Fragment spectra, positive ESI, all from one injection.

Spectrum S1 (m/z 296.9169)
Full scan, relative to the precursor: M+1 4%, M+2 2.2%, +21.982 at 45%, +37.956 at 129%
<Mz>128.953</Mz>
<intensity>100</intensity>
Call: Likely inorganic or metal-containing ion. RT 16.7 min. Collision energy 35.

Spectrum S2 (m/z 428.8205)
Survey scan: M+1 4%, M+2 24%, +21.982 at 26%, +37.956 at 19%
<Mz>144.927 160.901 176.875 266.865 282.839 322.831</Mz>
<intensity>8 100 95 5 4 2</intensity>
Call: Likely inorganic or metal-containing ion. RT 16.7 min. Collision energy 35.

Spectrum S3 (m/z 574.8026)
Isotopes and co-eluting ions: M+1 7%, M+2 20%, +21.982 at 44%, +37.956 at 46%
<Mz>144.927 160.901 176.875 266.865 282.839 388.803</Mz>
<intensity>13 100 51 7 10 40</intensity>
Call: Likely inorganic or metal-containing ion. RT 16.7 min. Collision energy 35.

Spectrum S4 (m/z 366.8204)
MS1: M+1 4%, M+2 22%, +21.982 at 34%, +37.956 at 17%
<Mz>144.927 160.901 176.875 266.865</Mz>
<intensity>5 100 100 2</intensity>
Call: Likely inorganic or metal-containing ion. RT 16.7 min. Collision energy 35.

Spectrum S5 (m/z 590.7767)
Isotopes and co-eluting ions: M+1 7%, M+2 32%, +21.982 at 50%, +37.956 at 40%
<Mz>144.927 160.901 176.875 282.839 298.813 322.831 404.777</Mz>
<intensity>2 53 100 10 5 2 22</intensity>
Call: Likely inorganic or metal-containing ion. RT 16.8 min. Collision energy 35.

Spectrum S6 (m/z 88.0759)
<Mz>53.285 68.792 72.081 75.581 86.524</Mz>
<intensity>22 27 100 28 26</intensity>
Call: The ion is C4H10NO+. This scan alone may not settle the call. Much of the strong signal is not assigned to this ion. RT 16.8 min. Collision energy 35.

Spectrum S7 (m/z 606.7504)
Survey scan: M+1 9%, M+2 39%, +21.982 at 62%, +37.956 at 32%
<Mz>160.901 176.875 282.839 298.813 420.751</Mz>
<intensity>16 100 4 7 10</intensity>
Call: Likely inorganic or metal-containing ion. RT 16.9 min. Collision energy 35.

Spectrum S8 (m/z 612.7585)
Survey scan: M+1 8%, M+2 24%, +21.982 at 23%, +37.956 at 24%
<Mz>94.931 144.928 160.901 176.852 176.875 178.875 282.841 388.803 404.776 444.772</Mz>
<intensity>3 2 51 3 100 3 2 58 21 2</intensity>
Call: Likely inorganic or metal-containing ion. RT 16.9 min. Collision energy 35.

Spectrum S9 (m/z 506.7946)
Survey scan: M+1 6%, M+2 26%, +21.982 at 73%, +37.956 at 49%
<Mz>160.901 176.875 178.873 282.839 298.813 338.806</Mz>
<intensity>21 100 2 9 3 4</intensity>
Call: Likely inorganic or metal-containing ion. RT 16.9 min. Collision energy 35.

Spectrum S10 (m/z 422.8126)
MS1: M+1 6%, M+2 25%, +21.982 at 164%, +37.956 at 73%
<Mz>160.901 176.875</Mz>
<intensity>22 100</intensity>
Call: Likely inorganic or metal-containing ion. RT 16.9 min. Collision energy 35.

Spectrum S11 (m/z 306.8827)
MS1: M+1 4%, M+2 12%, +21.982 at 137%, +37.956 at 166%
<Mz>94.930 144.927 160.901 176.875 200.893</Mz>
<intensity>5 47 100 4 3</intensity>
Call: Likely inorganic or metal-containing ion. RT 16.9 min. Collision energy 35.

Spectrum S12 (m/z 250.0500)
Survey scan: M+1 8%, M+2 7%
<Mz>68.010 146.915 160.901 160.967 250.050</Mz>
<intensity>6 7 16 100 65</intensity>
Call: Likely inorganic or metal-containing ion. RT 17.0 min. Collision energy 35.

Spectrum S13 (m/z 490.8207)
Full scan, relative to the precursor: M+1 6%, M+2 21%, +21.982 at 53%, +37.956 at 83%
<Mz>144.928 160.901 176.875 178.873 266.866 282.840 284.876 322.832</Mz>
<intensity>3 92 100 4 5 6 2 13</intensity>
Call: Likely inorganic or metal-containing ion. RT 17.0 min. Collision energy 35.

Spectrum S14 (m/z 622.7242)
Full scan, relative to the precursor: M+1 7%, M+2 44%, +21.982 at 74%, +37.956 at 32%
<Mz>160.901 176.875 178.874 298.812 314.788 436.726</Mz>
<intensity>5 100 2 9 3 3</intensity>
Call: Likely inorganic or metal-containing ion. RT 17.1 min. Collision energy 35.

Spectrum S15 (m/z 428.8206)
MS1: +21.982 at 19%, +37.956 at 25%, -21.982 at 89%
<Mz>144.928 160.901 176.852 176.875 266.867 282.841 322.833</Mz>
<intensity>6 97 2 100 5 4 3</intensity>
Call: Likely inorganic or metal-containing ion. RT 17.1 min. Collision energy 35.

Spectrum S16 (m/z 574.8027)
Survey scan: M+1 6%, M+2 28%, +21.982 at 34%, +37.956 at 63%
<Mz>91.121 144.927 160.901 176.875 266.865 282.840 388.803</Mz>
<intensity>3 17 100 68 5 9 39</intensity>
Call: Likely inorganic or metal-containing ion. RT 17.1 min. Collision energy 35.

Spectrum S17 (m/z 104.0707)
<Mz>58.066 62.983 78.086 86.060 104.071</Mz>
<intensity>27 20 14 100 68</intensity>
<assignment>"C3H8N+ loss of CH2O2" "" "" "C4H8NO+ loss of H2O" "C4H10NO2+ precursor"</assignment>
Call: Likely formula C4H9NO2 ([M+H]+, ion C4H10NO2+). RT 17.2 min. Collision energy 35.

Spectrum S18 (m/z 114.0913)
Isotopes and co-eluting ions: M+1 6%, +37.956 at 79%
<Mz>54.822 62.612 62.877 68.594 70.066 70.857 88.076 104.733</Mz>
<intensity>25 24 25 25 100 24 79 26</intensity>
<assignment>"" "" "" "" "C4H8N+ loss of C2H4O" "" "C4H10NO+ loss of C2H2" ""</assignment>
Call: Likely formula C6H11NO ([M+H]+, ion C6H12NO+). RT 17.2 min. Collision energy 35.
Chance of each structure for C6H13NO2 [M+H-H2O]+: 4-(2-Hydroxyethyl)morpholine, OCCN1CCOCC1 (0.16) | not listed (0.84)

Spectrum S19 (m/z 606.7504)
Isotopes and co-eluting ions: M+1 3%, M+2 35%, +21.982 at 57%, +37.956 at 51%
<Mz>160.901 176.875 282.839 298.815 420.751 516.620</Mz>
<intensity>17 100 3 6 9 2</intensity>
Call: Likely inorganic or metal-containing ion. RT 17.2 min. Collision energy 35.

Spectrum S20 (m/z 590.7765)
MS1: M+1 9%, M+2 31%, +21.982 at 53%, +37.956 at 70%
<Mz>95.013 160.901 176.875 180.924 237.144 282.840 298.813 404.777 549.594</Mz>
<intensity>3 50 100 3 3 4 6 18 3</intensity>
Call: Likely inorganic or metal-containing ion. RT 17.3 min. Collision energy 35.

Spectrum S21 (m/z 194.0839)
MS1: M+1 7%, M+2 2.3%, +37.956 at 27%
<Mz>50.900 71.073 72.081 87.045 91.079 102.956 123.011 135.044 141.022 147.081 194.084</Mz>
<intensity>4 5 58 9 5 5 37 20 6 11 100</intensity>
<assignment>"" "" "C4H10N+" "C4H7O2+" "" "" "C3H7O3S+ loss of C4H9N" "" "" "" "C7H16NO3S+ precursor"</assignment>
Call: Ion formula probably C7H16NO3S+. RT 17.3 min. Collision energy 35.

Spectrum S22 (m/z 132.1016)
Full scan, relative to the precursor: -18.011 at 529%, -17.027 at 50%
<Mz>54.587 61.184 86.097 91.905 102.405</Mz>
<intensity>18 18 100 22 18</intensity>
<assignment>"" "" "C5H12N+ loss of CH2O2" "" ""</assignment>
Call: Likely formula C6H13NO2 ([M+H]+, ion C6H14NO2+). This scan alone may not settle the call. RT 17.4 min. Collision energy 35.
Chance of each structure for C6H13NO2 [M+H]+: Leucine, CC(C)CC(N)C(=O)O (0.41) | Isoleucine, CCC(C)C(N)C(=O)O (0.09) | not listed (0.50)

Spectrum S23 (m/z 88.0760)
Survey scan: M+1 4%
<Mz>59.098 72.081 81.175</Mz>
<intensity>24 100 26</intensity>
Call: The ion is C4H10NO+. This scan alone may not settle the call. RT 17.4 min. Collision energy 35.

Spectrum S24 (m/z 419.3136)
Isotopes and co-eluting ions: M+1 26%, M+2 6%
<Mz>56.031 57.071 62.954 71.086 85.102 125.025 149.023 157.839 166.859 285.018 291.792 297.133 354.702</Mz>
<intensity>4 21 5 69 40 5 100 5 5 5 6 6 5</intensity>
<assignment>"" "C4H9+" "" "C5H11+" "C6H13+" "" "C8H5O3+" "" "" "" "" "" ""</assignment>
Call: Likely formula C26H42O4 ([M+H]+, ion C26H43O4+). Class: Benzene and substituted derivatives. RT 17.4 min. Collision energy 35.
Chance of each structure for C26H42O4 [M+H]+: Diisononyl phthalate, CC(C)CCCCCCOC(=O)c1ccccc1C(=O)OCCCCCCC(C)C (0.30) | Bis(3,5,5-trimethylhexyl) phthalate, CC(CCOC(=O)c1ccccc1C(=O)OCCC(C)CC(C)(C)C)CC(C)(C)C (0.05) | bis(2,4-dimethylheptyl) benzene-1,2-dicarboxylate, CCCC(C)CC(C)COC(=O)c1ccccc1C(=O)OCC(C)CC(C)CCC (0.03) | not listed (0.62)

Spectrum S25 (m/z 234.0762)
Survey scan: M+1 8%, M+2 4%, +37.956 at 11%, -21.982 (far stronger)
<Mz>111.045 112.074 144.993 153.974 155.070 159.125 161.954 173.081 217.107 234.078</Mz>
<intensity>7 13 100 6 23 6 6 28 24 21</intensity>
<assignment>"C6H7O2+" "C4H11NNaO+" "C3H6NaO3S+ loss of C4H11NO" "" "" "" "" "" "" "C7H17NNaO4S+ precursor"</assignment>
Call: [M+Na]+ of C7H17NO4S; best candidate, uncertain: C[N+](C)(CCO)CCCS(=O)(=O)[O-]. Class: Organic sulfonic acids and derivatives. RT 17.5 min. Collision energy 35.
Chance of each structure for C7H17NO4S [M+Na]+: C[N+](C)(CCO)CCCS(=O)(=O)[O-] (0.59) | not listed (0.41)

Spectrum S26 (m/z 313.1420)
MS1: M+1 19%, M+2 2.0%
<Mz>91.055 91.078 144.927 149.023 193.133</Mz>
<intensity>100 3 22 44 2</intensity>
<assignment>"C7H7+" "" "" "C8H5O3+" ""</assignment>
Call: [M+H]+ of C19H20O4; probably Benzyl butyl phthalate, CCCCOC(=O)c1ccccc1C(=O)OCc1ccccc1 or a near isomer. RT 17.5 min. Collision energy 35.
Chance of each structure for C19H20O4 [M+H]+: Benzyl butyl phthalate, CCCCOC(=O)c1ccccc1C(=O)OCc1ccccc1 (0.85) | not listed (0.15)

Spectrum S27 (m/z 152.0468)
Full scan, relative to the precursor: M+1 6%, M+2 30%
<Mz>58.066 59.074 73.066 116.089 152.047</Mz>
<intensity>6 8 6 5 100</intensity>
<assignment>"C3H8N+ loss of C3H3KO" "" "C4H9O+ loss of C2H2KN" "" "C6H11KNO+ precursor"</assignment>
Call: Likely formula C6H11NO ([M+K]+, ion C6H11KNO+). Another ion of the same compound would help confirm this. RT 17.5 min. Collision energy 35.

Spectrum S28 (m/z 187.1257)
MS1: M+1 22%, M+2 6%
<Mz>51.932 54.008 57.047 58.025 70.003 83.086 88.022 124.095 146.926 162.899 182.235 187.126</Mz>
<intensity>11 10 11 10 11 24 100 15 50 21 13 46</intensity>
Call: The ion is C9H19N2S+. This scan alone may not settle the call. RT 17.5 min. Collision energy 35.

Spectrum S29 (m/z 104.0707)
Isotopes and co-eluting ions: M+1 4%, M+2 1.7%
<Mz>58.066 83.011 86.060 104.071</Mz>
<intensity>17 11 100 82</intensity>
<assignment>"C3H8N+ loss of CH2O2" "" "C4H8NO+ loss of H2O" "C4H10NO2+ precursor"</assignment>
Call: Ion formula probably C4H10NO2+. RT 17.6 min. Collision energy 35.
Chance of each structure for C4H9NO2 [M+H]+: HBA, CC(O)CC(N)=O (0.18) | azetidin-1-ylmethanediol, OC(O)N1CCC1 (0.06) | not listed (0.76)

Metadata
Sample origin: Mus musculus
Instrument: Thermo Q Exactive Orbitrap
Study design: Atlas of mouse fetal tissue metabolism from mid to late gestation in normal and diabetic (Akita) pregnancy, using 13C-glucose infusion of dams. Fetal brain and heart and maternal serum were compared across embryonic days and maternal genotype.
Health: diabetic pregnancy (hyperglycemic)
Genotype: Akita diabetic dam
Time: embryonic day 15
Treatment: 13C-glucose infusion of dam for 3 hours
Material: maternal serum
Project: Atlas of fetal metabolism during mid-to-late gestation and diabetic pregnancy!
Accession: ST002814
